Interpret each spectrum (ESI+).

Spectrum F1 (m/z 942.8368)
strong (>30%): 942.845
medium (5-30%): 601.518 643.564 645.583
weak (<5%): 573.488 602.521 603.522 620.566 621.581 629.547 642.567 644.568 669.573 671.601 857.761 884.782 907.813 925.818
Tentative composition C60H110NO6+. tR 645 s.

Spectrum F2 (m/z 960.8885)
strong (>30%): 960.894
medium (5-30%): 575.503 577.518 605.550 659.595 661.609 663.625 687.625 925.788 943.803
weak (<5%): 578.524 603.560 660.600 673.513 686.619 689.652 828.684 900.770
Tentative composition C61H116NO6+. The selected precursor is its M+2 isotope peak. tR 681 s.

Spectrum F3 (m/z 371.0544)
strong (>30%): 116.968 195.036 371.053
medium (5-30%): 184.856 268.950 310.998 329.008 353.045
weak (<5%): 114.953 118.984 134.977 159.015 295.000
Likely metal adduct ion. tR 774 s.

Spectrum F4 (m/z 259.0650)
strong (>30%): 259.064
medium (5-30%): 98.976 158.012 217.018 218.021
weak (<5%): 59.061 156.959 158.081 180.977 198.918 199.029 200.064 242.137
Probably not a sample metabolite as such: iron adduct ion, FeC13H17NO+. tR 682 s.

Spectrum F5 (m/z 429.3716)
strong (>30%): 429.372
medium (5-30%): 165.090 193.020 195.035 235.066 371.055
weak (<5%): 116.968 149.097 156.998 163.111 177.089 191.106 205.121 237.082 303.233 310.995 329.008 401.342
Fragments with one fitting formula: 149.097 C10H13O+. Formula: undetermined. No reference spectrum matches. tR 710 s.

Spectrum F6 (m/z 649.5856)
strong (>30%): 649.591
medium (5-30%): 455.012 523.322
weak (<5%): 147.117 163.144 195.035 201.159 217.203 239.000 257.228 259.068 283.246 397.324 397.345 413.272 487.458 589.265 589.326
Fragments with one fitting formula: 163.144 C7H19N2O2+, 147.117 C11H15+. Formula: undetermined. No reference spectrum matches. tR 711 s.

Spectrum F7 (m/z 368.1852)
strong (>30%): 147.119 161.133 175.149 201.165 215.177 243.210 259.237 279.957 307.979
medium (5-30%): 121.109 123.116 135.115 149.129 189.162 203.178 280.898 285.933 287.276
Tentative composition C22H26NO4+. This scan alone may not settle the call. Some main peaks are unassigned, so the spectrum may be mixed. tR 654 s.

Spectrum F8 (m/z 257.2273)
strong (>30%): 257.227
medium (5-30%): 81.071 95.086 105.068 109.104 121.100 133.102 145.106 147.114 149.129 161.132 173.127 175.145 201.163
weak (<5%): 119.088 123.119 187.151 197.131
Tentative composition C19H29+. This scan alone may not settle the call. tR 634 s.

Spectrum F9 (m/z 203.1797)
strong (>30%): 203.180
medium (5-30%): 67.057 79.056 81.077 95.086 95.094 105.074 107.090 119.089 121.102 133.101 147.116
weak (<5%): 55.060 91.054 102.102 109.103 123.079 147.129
Ion formula C15H23+; adduct and structure open. tR 641 s.

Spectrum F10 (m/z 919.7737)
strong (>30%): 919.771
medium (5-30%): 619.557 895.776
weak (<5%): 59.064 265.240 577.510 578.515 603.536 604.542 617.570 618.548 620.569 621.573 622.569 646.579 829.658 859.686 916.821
Tentative composition C58H104NaO6+. tR 645 s.
Fragment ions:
- 919.771 = C58H104NaO6+ (precursor)
- 617.570 = C37H77O6+

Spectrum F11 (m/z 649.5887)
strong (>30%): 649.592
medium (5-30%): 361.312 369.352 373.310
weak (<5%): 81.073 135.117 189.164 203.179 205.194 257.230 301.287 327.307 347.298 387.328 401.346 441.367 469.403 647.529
A weak lead: CE 18:2, C45H76O2, [M+H]+. tR 639 s.
Fragment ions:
- 649.592 = C45H77O2+ (precursor)
- 469.403 = C32H53O2+
- 387.328 = C26H43O2+
- 373.310 = C25H41O2+
- 369.352 = C27H45+
- 361.312 = C24H41O2+
- 327.307 = C24H39+
- 203.179 = C15H23+
- 189.164 = C14H21+
- 135.117 = C10H15+

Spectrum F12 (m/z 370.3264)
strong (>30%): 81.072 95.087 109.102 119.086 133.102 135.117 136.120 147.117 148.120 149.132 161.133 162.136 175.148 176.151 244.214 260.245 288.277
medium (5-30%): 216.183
Fragments with one fitting formula: 161.133 C12H17+, 149.132 C11H17+, 147.117 C11H15+, 135.117 C10H15+, 133.102 C10H13+, 119.086 C9H11+. Formula: undetermined. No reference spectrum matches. tR 657 s.

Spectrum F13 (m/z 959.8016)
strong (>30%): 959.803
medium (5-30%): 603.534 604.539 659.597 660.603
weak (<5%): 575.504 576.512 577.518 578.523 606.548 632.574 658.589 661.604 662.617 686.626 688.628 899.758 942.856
Tentative composition C61H108NaO6+. tR 661 s.

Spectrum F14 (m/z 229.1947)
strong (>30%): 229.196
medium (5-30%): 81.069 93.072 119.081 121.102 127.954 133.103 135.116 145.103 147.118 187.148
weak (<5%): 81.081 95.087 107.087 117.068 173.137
Ion formula C17H25+; adduct and structure open. This scan alone may not settle the call. tR 656 s.

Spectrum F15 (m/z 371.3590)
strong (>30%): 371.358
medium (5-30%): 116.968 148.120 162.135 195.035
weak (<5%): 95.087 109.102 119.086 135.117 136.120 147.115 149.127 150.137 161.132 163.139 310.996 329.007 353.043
Fragments with one fitting formula: 161.132 C12H17+, 135.117 C10H15+, 119.086 C9H11+. Formula: undetermined. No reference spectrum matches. tR 634 s.

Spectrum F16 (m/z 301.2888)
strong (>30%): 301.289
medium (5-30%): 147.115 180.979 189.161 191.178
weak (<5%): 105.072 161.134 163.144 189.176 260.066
Tentative composition C22H37+. This scan alone may not settle the call. tR 657 s.

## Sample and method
Study organism: Homo sapiens/Rattus norvegicus
Method: QTOF positive mode
Title: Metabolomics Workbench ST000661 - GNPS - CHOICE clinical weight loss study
